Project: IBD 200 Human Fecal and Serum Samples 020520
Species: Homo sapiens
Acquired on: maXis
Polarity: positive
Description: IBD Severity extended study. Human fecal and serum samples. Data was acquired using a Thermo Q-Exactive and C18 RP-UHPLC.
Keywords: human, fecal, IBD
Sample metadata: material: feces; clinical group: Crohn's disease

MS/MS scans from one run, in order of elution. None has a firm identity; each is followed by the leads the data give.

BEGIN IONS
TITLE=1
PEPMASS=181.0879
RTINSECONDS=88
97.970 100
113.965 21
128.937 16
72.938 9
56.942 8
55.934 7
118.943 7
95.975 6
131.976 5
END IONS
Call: Reads as inorganic or metal-containing ion. (p = 0.80)

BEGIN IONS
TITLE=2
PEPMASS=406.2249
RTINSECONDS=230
403.711 100
133.086 61
89.060 57
144.078 55
403.213 51
177.113 48
404.211 38
240.115 21
166.090 19
221.139 15
233.067 11
188.105 10 C12H14NO+
381.702 8
END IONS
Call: Tentative composition C22H32NO6+. The call may need more than this one scan. (p = 0.55)

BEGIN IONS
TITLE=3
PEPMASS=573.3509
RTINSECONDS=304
133.086 100
177.112 61
89.060 60 C4H9O2+
124.081 44
144.077 34
102.067 33
146.093 25
80.055 23
166.090 22
188.103 20
155.100 19
210.116 16
221.139 15
168.107 12
73.028 11 C3H5O2+
232.129 11
87.044 11 C4H7O2+
134.088 8
254.143 8
199.125 7
131.071 7
175.096 7 C8H15O4+
265.160 6 C19H21O+
117.090 5 C6H13O2+
190.120 5
525.279 5
159.100 5 C8H15O3+
235.793 5
END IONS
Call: Tentative composition C26H53O13+. (p = 0.54).
Ranked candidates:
HO-PEG13-OH, OCCOCCOCCOCCOCCOCCOCCOCCOCCOCCOCCOCCOCCO as [M+H-H2O]+: 0.30
C=COCCOCCOCCOCCOCCOCCOCCOCCOCCOCCOCCOCCO as [M+H]+: 0.05
C1COCCOCCOCCOCCOCCOCCOCCOCCOCCOCCOCCOCCO1 as [M+H]+: 0.05
CC(C)(C)OC(=O)COCCOCCOCCOCCOCCOCCOCCOCCOCCOCCO as [M+H]+: 0.04
something else: 0.56

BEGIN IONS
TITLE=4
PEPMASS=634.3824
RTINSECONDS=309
133.087 100
89.060 60 C4H9O2+
177.113 54
124.081 45
144.078 26
146.095 25
102.068 25
166.091 19
155.100 19
188.104 18
221.139 16
87.044 14 C4H7O2+
168.106 12
232.131 10 C14H18NO2+
210.117 10
80.054 9
265.167 8
190.120 7
73.029 7 C3H5O2+
117.094 6
134.090 6
429.259 6
131.070 6
254.142 6
276.156 6
199.127 6
222.142 4
437.235 4 C20H37O10+
END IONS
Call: Tentative composition C31H56NO12+. The call may need more than this one scan. (p = 0.54)

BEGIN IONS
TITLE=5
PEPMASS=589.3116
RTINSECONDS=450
299.140 100
180.103 31 C10H14NO2+
300.143 23
464.222 16
303.172 14
297.127 5 C22H17O+
301.150 5 C12H21N4O5+
181.107 4
465.225 3
144.078 3
345.242 3
89.059 2
123.045 2
253.106 2
124.077 2
271.120 2
109.069 2
239.117 2
122.061 2
287.145 2
271.146 2
197.077 2
177.122 2
291.171 2
304.175 1
END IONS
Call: Tentatively C=CC1=C(C)C(Cc2[nH]c(Cc3[nH]c(C=C4NC(=O)C(C)=C4CC)c(C)c3CCC(=O)O)c(CCC(=O)O)c2C)NC1=O or a related isomer (C33H40N4O6, [M+H]+). (p = 0.51)
